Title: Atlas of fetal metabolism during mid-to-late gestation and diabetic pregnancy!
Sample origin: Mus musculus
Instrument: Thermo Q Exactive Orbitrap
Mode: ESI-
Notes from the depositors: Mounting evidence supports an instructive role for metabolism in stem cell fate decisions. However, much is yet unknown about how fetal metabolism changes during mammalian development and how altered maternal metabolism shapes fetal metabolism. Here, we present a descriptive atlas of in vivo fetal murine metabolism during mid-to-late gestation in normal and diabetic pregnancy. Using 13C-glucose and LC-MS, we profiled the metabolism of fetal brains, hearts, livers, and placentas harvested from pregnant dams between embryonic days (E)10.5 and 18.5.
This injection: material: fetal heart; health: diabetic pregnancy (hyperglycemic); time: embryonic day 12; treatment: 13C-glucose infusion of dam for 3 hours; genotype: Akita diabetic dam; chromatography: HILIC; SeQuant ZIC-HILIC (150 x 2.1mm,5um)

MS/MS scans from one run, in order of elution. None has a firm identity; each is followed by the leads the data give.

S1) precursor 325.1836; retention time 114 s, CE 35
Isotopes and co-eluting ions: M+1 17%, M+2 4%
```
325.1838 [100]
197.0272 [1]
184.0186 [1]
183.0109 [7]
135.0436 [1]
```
Ion formula C18H29O3S-; adduct and structure open. This scan alone may not settle the call.

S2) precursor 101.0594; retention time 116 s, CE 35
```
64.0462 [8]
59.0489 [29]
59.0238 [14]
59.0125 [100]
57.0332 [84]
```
Neutral losses: C2H2O to 59.0489, C3H6 to 59.0125.

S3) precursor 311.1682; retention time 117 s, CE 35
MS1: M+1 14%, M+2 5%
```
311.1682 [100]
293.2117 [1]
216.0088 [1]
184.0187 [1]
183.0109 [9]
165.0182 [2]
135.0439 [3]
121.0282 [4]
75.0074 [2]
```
Ion formula probably C17H27O3S-. This scan alone may not settle the call.

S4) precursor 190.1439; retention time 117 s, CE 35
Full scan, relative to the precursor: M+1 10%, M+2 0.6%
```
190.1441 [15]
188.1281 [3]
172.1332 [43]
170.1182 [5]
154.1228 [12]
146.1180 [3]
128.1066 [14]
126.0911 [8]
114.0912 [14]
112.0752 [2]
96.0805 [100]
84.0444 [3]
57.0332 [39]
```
Ion formula C9H20NO3-; adduct and structure open.

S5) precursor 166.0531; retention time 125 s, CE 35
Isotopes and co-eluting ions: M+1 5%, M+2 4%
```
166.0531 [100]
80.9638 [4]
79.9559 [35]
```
Likely inorganic or metal-containing ion. This scan alone may not settle the call.

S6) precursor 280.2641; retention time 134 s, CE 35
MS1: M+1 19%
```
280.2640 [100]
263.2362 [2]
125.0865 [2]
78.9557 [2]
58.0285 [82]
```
Ion formula probably C18H34NO-.

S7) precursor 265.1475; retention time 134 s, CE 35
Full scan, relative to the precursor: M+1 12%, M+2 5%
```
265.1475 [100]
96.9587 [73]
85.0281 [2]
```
Ion formula probably C12H25O4S-. This spectrum alone may not be enough to confirm it.

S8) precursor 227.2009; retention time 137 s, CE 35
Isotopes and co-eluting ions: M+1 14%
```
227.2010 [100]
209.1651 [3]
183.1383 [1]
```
Ion formula probably C14H27O2-. This scan alone may not settle the call.

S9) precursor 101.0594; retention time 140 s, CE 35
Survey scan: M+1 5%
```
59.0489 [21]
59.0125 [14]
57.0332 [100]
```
Neutral losses: C2H2O to 59.0489, C3H6 to 59.0125.

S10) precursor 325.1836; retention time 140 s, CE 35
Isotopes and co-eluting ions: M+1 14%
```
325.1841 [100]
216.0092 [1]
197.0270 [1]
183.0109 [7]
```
Ion formula C18H29O3S-; adduct and structure open. This scan alone may not settle the call.

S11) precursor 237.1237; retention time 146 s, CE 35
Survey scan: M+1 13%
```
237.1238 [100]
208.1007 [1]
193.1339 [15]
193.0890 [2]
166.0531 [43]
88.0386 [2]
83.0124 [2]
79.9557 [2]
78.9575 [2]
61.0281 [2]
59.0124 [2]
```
Ion formula probably C12H17N2O3-. This scan alone may not settle the call.

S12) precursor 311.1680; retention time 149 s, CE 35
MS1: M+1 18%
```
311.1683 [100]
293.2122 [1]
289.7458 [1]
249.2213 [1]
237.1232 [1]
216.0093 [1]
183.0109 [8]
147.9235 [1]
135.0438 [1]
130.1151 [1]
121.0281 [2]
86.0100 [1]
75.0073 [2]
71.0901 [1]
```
Ion formula probably C17H27O3S-. This scan alone may not settle the call.

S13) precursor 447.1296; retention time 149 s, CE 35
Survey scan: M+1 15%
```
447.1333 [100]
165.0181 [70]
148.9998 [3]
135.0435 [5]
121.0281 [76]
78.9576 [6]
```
Candidate ion formulas, none certain: C16H24N4O9P- (score 0.41, explains 82%).

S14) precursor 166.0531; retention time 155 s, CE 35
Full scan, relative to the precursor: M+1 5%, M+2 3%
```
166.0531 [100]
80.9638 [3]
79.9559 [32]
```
Likely inorganic or metal-containing ion. This scan alone may not settle the call.

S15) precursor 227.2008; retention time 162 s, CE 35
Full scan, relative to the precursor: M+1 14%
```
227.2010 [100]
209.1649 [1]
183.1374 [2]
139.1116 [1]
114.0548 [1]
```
Ion formula probably C14H27O2-. This scan alone may not settle the call.

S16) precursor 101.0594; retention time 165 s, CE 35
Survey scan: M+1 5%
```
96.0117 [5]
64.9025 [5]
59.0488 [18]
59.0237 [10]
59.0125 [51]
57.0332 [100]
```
Neutral losses: C2H2O to 59.0488, C3H6 to 59.0125.

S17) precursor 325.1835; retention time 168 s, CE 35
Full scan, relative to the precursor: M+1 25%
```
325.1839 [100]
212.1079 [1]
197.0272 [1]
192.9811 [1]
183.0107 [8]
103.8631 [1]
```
Tentatively Dodecylbenzenesulfonic acid, CCCCCCCCCCCCc1ccc(S(=O)(=O)O)cc1 or a related isomer (C18H30O3S, [M-H]-).

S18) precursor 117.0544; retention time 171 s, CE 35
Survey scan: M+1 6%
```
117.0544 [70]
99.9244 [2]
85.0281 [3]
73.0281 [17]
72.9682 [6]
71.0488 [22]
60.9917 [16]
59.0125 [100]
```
Neutral losses: CH2O2 to 71.0488, C4H8 to 60.9917.

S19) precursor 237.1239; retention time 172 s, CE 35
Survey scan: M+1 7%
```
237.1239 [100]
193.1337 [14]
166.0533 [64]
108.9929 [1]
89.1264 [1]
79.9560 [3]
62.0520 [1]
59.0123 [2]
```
Ion formula probably C12H17N2O3-. This scan alone may not settle the call.

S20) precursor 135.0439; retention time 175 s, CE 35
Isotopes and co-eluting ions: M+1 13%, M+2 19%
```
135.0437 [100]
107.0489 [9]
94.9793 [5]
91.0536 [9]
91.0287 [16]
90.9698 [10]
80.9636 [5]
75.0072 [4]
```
Neutral losses: CO to 107.0489, CO2 to 91.0536.

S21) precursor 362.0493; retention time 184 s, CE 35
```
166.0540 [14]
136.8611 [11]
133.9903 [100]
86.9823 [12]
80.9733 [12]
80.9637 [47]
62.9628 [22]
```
Likely inorganic or metal-containing ion. The spectrum may be mixed.

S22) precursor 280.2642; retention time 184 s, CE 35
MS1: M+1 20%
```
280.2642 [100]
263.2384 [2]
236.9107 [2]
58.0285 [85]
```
Ion formula probably C18H34NO-.

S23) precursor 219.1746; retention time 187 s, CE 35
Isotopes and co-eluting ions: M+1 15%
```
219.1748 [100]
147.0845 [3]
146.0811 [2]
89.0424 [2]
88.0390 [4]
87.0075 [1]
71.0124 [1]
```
Ion formula probably C15H23O-. This spectrum alone may not be enough to confirm it.

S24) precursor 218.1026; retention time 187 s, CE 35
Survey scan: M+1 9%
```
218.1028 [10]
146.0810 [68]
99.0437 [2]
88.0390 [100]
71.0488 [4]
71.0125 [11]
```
Best structure, with high confidence: pantothenic acid, CC(C)(CO)C(O)C(=O)NCCC(=O)O (C9H17NO5, [M-H]-).

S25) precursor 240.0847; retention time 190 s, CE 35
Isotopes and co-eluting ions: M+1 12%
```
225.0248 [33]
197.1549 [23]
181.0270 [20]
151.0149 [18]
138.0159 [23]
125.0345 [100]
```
Ion formula probably C9H15NNaO5-. This ion alone may not settle the call.

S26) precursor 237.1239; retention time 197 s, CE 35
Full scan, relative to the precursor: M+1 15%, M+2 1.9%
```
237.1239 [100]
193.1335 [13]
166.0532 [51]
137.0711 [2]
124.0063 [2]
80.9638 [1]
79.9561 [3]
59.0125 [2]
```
Ion formula probably C12H17N2O3-. This scan alone may not settle the call.

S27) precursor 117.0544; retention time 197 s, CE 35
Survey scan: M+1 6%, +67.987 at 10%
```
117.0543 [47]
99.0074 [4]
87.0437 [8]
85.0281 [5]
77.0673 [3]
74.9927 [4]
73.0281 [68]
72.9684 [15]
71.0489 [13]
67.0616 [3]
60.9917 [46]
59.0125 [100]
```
Neutral losses: CH2O2 to 71.0489, C4H8 to 60.9917.

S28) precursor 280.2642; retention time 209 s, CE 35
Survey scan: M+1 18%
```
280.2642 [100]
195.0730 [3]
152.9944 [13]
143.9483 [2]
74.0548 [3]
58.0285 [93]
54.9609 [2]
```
Ion formula probably C18H34NO-.

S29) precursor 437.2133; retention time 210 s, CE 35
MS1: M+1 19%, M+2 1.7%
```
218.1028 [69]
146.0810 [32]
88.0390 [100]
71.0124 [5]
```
Ion formula C18H33N2O10-; adduct and structure open.
